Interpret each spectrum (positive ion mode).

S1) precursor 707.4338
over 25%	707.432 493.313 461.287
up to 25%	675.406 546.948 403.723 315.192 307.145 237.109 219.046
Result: Fragments: 493.313 C26H46NaO7+, 461.287 C25H42NaO6+, 237.109 C11H18NaO4+. Tentatively CCC1(C2OC(C3OC(O)(CO)C(C)CC3C)CC2C)CCC(C2(C)CCC3(CC(O)C(C)C(C(C)C(OC)C(C)C(=O)OC)O3)O2)O1 or a related isomer (C37H64O11, [M+Na]+). Confidence 0.51. tR 605 s.
Candidates for C37H64O11 [M+Na]+, with the chance of each: CCC1(C2OC(C3OC(CO)(OC)C(C)CC3C)CC2C)CCC(C2(C)CCC3(CC(O)C(C)C(C(C)C(OC)C(C)C(=O)O)O3)O2)O1: 0.16; CCC1(C2OC(C3OC(O)(CO)C(C)CC3C)CC2C)CCC(C2(C)CCC3(CC(O)C(C)C(C(C)C(OC)C(C)C(=O)OC)O3)O2)O1: 0.10; CCC1(C2CCC(CC)(C3OC(C4OC(O)(CO)C(C)CC4C)CC3C)O2)CCC2(CC(O)C(C)C(C(C)C(OC)C(C)C(=O)O)O2)O1: 0.04; other: 0.70

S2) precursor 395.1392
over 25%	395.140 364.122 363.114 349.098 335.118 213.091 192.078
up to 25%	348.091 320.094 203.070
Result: Ranked ion formulas (unconfirmed): C25H19N2O3+ 0.76. The first would be C25H18N2O3 as [M+H]+. Losses from the precursor: CH4O to 363.114, C2H6O to 349.098, C2H4O2 to 335.118. tR 606 s.

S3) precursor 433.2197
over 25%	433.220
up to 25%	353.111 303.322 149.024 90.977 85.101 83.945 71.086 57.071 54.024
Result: Tentative composition C22H34NaO7+. A better scan would help confirm this. tR 607 s.

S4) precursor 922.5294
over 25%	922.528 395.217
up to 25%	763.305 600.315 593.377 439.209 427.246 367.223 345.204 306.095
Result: Ion formula C50H77NNaO13+; adduct and structure open. Confidence 0.98. tR 613 s.

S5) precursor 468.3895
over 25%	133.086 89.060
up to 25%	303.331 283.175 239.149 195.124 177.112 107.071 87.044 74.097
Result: Ion C24H54NO7+, likely [M+NH4]+ of C24H50O7; structure open. Class: Organooxygen compounds. Confidence 0.83. tR 626 s.
Candidates for C24H50O7 [M+NH4]+, with the chance of each: Hexaethylene glycol monododecyl ether, CCCCCCCCCCCCOCCOCCOCCOCCOCCOCCO: 0.38; CCCCCCCCCCC(C)OCCOCCOCCOCCOCCOCCO (in silico): 0.05; other: 0.57

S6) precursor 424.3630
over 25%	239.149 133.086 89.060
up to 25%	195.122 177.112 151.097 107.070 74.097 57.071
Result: Likely Laureth-5, CCCCCCCCCCCCOCCOCCOCCOCCOCCO or a close isomer (C22H46O6, [M+NH4]+). Confidence 0.77. tR 627 s.
Candidates for C22H46O6 [M+NH4]+, with the chance of each: Laureth-5, CCCCCCCCCCCCOCCOCCOCCOCCOCCO: 0.48; CCCCCCCCCCC(C)OCCOCCOCCOCCOCCO: 0.17; CCCCCCCCCC(CC)OCCOCCOCCOCCOCCO: 0.09; CCCCCCCC(CCCC)OCCOCCOCCOCCOCCO: 0.04; other: 0.22

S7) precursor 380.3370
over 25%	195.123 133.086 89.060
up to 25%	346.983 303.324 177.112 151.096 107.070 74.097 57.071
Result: Tentatively 3,6,9,12-Tetraoxatetracosan-1-ol, CCCCCCCCCCCCOCCOCCOCCOCCO or a related isomer (C20H42O5, [M+NH4]+). Confidence 0.68. tR 628 s.
Candidates for C20H42O5 [M+NH4]+, with the chance of each: 3,6,9,12-Tetraoxatetracosan-1-ol, CCCCCCCCCCCCOCCOCCOCCOCCO: 0.68; 2-[2-[2-(2-dodecan-2-yloxyethoxy)ethoxy]ethoxy]ethanol, CCCCCCCCCCC(C)OCCOCCOCCOCCO: 0.09; 2-[2-[2-(2-dodecan-3-yloxyethoxy)ethoxy]ethoxy]ethanol, CCCCCCCCCC(CC)OCCOCCOCCOCCO: 0.06; other: 0.17

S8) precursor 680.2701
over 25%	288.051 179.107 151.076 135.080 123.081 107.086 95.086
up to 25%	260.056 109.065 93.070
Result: Peaks explained: 288.051 C14H10NO6+, 151.076 C9H11O2+, 95.086 C7H11+. Ion C36H42NO12+, likely [M+H]+ of C36H41NO12; structure open. Class: Naphthofurans. Confidence 0.71. tR 628 s.

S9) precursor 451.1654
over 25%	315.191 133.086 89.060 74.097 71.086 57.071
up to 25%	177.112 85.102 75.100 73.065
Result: By mass alone: 133.086 C6H13O3+, 89.060 C4H9O2+, 73.065 C4H9O+. Often a marker: 133.086 (polyethylene glycol unit), 89.060 (polyethylene glycol unit); isomers are possible. tR 630 s.

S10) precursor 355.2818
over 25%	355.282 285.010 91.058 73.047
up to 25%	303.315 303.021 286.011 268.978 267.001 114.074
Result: Reads as siloxane background ion. Confidence 0.95. tR 635 s.

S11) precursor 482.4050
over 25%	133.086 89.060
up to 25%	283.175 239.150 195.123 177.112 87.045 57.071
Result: Ion C25H56NO7+, likely [M+NH4]+ of C25H52O7; structure open. Class: Organooxygen compounds. Confidence 0.89. tR 639 s.
Candidates for C25H52O7 [M+NH4]+, with the chance of each: CCCCCCCCCCCCCOCCOCCOCCOCCOCCOCCO: 0.27; CCCCCCCCCCCC(C)OCCOCCOCCOCCOCCOCCO (in silico): 0.08; other: 0.65

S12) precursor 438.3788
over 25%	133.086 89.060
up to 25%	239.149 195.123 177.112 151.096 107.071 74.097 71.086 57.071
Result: Fragment formulas: 239.149 C10H23O6+, 151.096 C6H15O4+. Ion C23H52NO6+, likely [M+NH4]+ of C23H48O6; structure open. Confidence 0.89. tR 640 s.
Candidates for C23H48O6 [M+NH4]+, with the chance of each: 2-[2-[2-[2-(2-tridecoxyethoxy)ethoxy]ethoxy]ethoxy]ethanol, CCCCCCCCCCCCCOCCOCCOCCOCCOCCO: 0.20; CCCCCCCCCCCC(C)OCCOCCOCCOCCOCCO (in silico): 0.11; other: 0.69

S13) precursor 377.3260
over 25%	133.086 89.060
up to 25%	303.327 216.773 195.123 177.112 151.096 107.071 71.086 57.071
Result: Assigned ions: 195.123 C8H19O5+, 151.096 C6H15O4+, 107.071 C4H11O3+, 57.071 C4H9+. Tentatively 2-[2-[2-(2-tridecoxyethoxy)ethoxy]ethoxy]ethanol, CCCCCCCCCCCCCOCCOCCOCCOCCO or a related isomer (C21H44O5, [M+H]+). Class: Organooxygen compounds. Confidence 0.57. tR 641 s.
Candidates for C21H44O5 [M+H]+, with the chance of each: 2-[2-[2-(2-tridecoxyethoxy)ethoxy]ethoxy]ethanol, CCCCCCCCCCCCCOCCOCCOCCOCCO: 0.57; other: 0.43

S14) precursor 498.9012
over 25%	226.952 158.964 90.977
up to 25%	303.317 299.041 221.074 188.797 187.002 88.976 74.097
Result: Probably not a sample metabolite as such: salt cluster ion, C7H3O10F6Na6+. Confidence 0.96. tR 642 s.

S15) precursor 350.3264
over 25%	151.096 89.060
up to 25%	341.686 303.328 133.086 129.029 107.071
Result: Fragments: 151.096 C6H15O4+, 107.071 C4H11O3+. Tentatively 2-[2-(2-tridecoxyethoxy)ethoxy]ethanol, CCCCCCCCCCCCCOCCOCCOCCO or a related isomer (C19H40O4, [M+NH4]+). Class: Organooxygen compounds. Confidence 0.64. tR 643 s.
Candidates for C19H40O4 [M+NH4]+, with the chance of each: 2-[2-(2-tridecoxyethoxy)ethoxy]ethanol, CCCCCCCCCCCCCOCCOCCOCCO: 0.64; 2-[2-(2-tridecan-2-yloxyethoxy)ethoxy]ethanol, CCCCCCCCCCCC(C)OCCOCCOCCO: 0.03; other: 0.33

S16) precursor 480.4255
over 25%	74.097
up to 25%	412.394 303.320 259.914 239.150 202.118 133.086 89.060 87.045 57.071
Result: Tentative composition C26H58NO6+. This spectrum alone may not be enough to confirm it. Confidence 0.57. tR 653 s.

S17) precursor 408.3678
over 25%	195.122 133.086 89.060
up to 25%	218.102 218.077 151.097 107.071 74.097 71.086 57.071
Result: Tentatively 2-[2-[2-(2-tetradecoxyethoxy)ethoxy]ethoxy]ethanol, CCCCCCCCCCCCCCOCCOCCOCCOCCO or a related isomer (C22H46O5, [M+NH4]+). Confidence 0.64. tR 653 s.
Candidates for C22H46O5 [M+NH4]+, with the chance of each: 2-[2-[2-(2-tetradecoxyethoxy)ethoxy]ethoxy]ethanol, CCCCCCCCCCCCCCOCCOCCOCCOCCO: 0.64; other: 0.36

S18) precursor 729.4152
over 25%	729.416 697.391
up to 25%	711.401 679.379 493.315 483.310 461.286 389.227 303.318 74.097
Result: Losses from the precursor: CH4O to 697.391. By mass alone: 74.097 C4H12N+. tR 654 s.

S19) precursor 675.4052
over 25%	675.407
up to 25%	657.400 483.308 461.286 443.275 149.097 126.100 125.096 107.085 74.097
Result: Tentative composition C36H60NaO10+. tR 654 s.

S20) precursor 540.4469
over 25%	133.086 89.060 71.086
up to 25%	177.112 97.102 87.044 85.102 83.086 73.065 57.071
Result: Tentatively CCCCCCCCCCCCCCOCCOCCOCCOCCOCCOCCOCCO or a related isomer (C28H58O8, [M+NH4]+). Class: Organooxygen compounds. Confidence 0.61. tR 657 s.
Candidates for C28H58O8 [M+NH4]+, with the chance of each: CCCCCCCCCCCCCCOCCOCCOCCOCCOCCOCCOCCO: 0.61; other: 0.39

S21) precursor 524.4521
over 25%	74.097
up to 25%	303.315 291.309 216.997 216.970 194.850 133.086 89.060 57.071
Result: Ion formula C28H62NO7+; adduct and structure open. A better scan would help confirm this. Confidence 0.95. tR 658 s.

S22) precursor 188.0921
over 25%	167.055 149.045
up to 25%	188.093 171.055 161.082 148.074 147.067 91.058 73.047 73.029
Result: Reads as siloxane background ion. Confidence 0.95. tR 663 s.

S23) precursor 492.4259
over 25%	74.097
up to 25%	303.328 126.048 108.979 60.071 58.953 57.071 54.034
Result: Ranked ion formulas (unconfirmed): C27H58NO6+ 0.38. By mass alone: 74.097 C4H12N+. tR 669 s.

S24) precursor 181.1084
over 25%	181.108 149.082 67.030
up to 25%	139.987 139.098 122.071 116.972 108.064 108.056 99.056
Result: Tentative composition C8H13N4O+. Confidence 0.81. tR 676 s.

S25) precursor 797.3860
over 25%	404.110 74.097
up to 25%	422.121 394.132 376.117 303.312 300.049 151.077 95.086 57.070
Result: Tentative composition C42H57N2O13+. A better scan would help confirm this. Confidence 0.76. tR 676 s.

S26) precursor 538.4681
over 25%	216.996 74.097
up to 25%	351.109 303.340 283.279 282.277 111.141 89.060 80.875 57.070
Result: Tentative composition C29H64NO7+. A better scan would help confirm this. Confidence 0.79. tR 677 s.

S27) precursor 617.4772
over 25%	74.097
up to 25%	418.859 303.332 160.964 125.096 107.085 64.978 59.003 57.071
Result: By mass alone: 125.096 C8H13O+, 107.085 C8H11+. tR 678 s.

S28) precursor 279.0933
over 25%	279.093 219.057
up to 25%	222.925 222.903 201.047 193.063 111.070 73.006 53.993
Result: Tentative composition C18H16OP+. tR 678 s.

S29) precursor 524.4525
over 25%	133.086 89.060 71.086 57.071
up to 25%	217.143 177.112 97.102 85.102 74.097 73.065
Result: Tentatively CCCCCCCCCCCCCCCCOCCOCCOCCOCCOCCOCCO or a related isomer (C28H58O7, [M+NH4]+). Class: Organooxygen compounds. Confidence 0.67. tR 684 s.
Candidates for C28H58O7 [M+NH4]+, with the chance of each: CCCCCCCCCCCCCCCCOCCOCCOCCOCCOCCOCCO: 0.67; other: 0.33

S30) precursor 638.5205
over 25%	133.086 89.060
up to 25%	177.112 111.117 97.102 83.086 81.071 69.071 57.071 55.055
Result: Tentatively CCCCCCCCC=CCCCCCCCCOCCOCCOCCOCCOCCOCCOCCOCCO or a related isomer (C34H68O9, [M+NH4]+). Class: Organooxygen compounds. Confidence 0.53. tR 684 s.
Candidates for C34H68O9 [M+NH4]+, with the chance of each: CCCCCCCCC=CCCCCCCCCOCCOCCOCCOCCOCCOCCOCCOCCO: 0.53; CCCCCCCCC=CCCCCCCCCC(O)COCCOCCOCCOCCOCCOCCOCCO: 0.06; other: 0.41

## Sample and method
MS platform: Q Exactive HF
Preparation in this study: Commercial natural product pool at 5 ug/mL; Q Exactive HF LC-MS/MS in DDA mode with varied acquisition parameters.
Material: commercial natural products pool
Dose: 5 ug/mL
Method: DDA, Top 7
Project: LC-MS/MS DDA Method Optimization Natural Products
